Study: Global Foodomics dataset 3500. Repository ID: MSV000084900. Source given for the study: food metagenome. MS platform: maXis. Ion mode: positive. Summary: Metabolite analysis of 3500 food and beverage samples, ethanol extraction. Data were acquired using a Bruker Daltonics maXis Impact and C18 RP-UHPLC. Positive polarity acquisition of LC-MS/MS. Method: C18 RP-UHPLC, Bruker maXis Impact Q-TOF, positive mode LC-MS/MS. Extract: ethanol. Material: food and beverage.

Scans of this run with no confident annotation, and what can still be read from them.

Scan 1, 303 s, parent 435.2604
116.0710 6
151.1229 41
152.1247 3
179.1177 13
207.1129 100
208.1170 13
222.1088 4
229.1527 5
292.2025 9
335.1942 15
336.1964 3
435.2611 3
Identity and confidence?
Small ions: 151.1229 C9H15N2+, 116.0710 C5H10NO2+. No formula scored well. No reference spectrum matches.

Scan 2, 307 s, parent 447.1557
81.0354 24
130.0654 29 C9H8N+
135.0428 10
163.0390 100 C9H7O3+
164.0402 10
188.0710 13 C11H10NO2+
196.0771 20
200.0719 9
210.0886 13 C11H14O4+•
236.0909 10 C12H14NO4+
241.0965 11 C14H13N2O2+
268.0968 17 C16H14NO3+
349.1752 41
359.1369 37
360.1422 12
401.1507 9 C24H21N2O4+ loss of CH2O2
445.1910 10
447.1568 10 C25H23N2O6+ (precursor)
Best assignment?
Likely formula C25H22N2O6 ([M+H]+, ion C25H23N2O6+).
Ranked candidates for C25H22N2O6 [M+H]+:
O=C(O)C(Cc1c[nH]c2ccccc12)N(Cc1ccco1)C(=O)C=Cc1ccc(O)c(O)c1 (in silico) 0.19
none of these 0.81

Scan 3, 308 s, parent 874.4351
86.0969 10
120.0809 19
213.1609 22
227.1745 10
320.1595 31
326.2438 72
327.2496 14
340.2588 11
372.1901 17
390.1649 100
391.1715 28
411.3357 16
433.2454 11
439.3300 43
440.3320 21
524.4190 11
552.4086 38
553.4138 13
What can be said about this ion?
Small ions: 120.0809 C8H10N+, 86.0969 C5H12N+. No formula scored well. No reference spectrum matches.

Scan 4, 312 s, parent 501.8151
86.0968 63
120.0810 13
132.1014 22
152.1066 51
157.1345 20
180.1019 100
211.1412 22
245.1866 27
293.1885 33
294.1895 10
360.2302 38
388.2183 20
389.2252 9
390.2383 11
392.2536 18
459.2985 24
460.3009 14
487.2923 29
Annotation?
Small ions: 152.1066 C9H14NO+, 120.0810 C8H10N+, 86.0968 C5H12N+. No formula scored well. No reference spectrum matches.

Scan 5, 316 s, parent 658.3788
70.0654 10 C4H8N+
86.0967 3
120.0811 8 C8H10N+
158.1158 4
183.1512 11
186.1104 4
217.1344 18 C13H17N2O+
229.1542 100 C11H21N2O3+
230.1567 10
245.1272 9
283.1665 25
284.1098 4
284.1690 5
382.1304 4
391.1600 3
473.2708 10
489.1989 4
656.2205 4
Best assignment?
Likely formula C34H51N5O8 ([M+H]+, ion C34H52N5O8+).

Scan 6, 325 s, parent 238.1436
108.0816 4
109.0658 11
119.0865 7 C9H11+
121.0908 5
136.1118 30 C9H14N+
137.0968 3
148.0755 24 C9H10NO+ loss of C4H10O2
149.0825 5
150.1289 6
178.1227 100 C11H16NO+ loss of C2H4O2
179.1255 6
238.1437 13 C13H20NO3+ (precursor)
What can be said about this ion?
Likely formula C13H19NO3 ([M+H]+, ion C13H20NO3+). A better scan would help confirm this.

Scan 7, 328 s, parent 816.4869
86.0976 10
136.0757 100 C8H10NO+
137.0789 8
157.1335 6 C8H17N2O+
185.1298 6
235.1081 9 C12H15N2O3+
245.1856 8 C12H25N2O3+
310.2129 7 C16H28N3O3+
338.2076 48
339.2116 8
348.1927 8
473.2764 27 C25H37N4O5+
474.2781 8
501.2714 73 C26H37N4O6+
502.2741 25
572.3077 62 C29H42N5O7+
573.3120 26
685.3928 11
Identity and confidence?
Likely formula C41H65N7O10 ([M+H]+, ion C41H66N7O10+).

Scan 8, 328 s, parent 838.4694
136.0761 1 C8H10NO+
203.0761 1
338.2056 1
427.7208 2
501.2682 3
502.2633 1
572.3113 2
612.3003 2
679.3636 2 C30H52N6NaO10+
725.3850 9
726.3912 4
727.3842 2
835.3887 2
836.3320 2
836.4042 2
838.4687 100 C41H65N7NaO10+ (precursor)
Identity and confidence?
Likely formula C41H65N7O10 ([M+Na]+, ion C41H65N7NaO10+).

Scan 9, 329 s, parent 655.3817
70.0668 16
156.1017 4 C8H14NO2+
183.1488 60 C10H19N2O+
184.1552 9 C8H18N5+
211.1438 29 C11H19N2O2+
212.1492 4
217.1347 5
228.1706 82 C11H22N3O2+
229.1719 13
245.1262 6
253.1555 5 C13H21N2O3+
281.1490 100 C14H21N2O4+
282.1523 18
347.1673 4
400.2218 7
428.2176 23 C23H30N3O5+
429.2232 7
525.2700 6 C28H37N4O6+
What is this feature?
Likely formula C34H50N6O7 ([M+H]+, ion C34H51N6O7+).

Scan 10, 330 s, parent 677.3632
86.0964 1 C5H12N+
250.1540 1
347.1738 1 C20H24N2NaO2+
382.1754 1 C21H24N3O4+
402.2099 1 C18H29N5NaO4+
422.2023 3
423.2081 1
449.2272 1
494.2781 13 C30H37N3NaO2+
495.2746 4
632.3348 2
675.3536 1
677.3629 100 C34H50N6NaO7+ (precursor)
Best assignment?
Best ion formula, uncertain: C34H50N6NaO7+.

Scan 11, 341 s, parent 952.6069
225.1223 56 C9H15N5O2+•
310.2119 22 C16H28N3O3+
338.2072 97 C17H28N3O4+
339.2104 23
393.2482 24 C19H37O8+
437.2767 81
438.2787 25
520.3124 78
521.3167 24
538.3253 46
539.3286 24
619.3824 100
620.3776 29
637.3916 21
708.4272 66
709.4291 37 C37H61N2O11+
821.5134 22
822.5239 15
Best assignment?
Best ion formula, uncertain: C46H82N9O12+.

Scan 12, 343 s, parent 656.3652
70.0662 6
217.1327 5 C13H17N2O+
229.1547 100 C11H21N2O3+
230.1569 12
281.1486 47
282.1512 13
428.2220 6
Best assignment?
Best ion formula, uncertain: C34H50N5O8+.

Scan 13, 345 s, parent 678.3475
86.0958 3 C5H12N+
382.1715 4 C16H24N5O6+
383.1741 3 C23H24N2NaO2+
422.2024 5
468.2083 4 C20H30N5O8+
495.2503 8
496.2644 4
565.2624 29 C28H38N4NaO7+
566.2679 12
567.2628 2
676.3405 2
678.3464 100
What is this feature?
Best ion formula, uncertain: C34H49N5NaO8+.

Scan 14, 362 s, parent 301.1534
91.0542 5 C7H7+
118.0668 14
187.0874 100 C11H11N2O+
188.0896 8
301.1537 21 C17H21N2O3+ (precursor)
What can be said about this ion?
Likely formula C17H20N2O3 ([M+H]+, ion C17H21N2O3+).

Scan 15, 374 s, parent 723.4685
86.0971 24 C5H12N+
173.0926 36 C7H13N2O3+
174.0939 4
286.1794 8 C18H24NO2+
297.2190 16 C19H27N3+•
298.2168 4 C20H28NO+
325.2118 100 C17H29N2O4+
326.2130 17
410.3032 5
438.2950 90
439.2974 24
440.3006 6
551.3823 9
552.3810 5
What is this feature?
Likely formula C36H62N6O9 ([M+H]+, ion C36H63N6O9+).
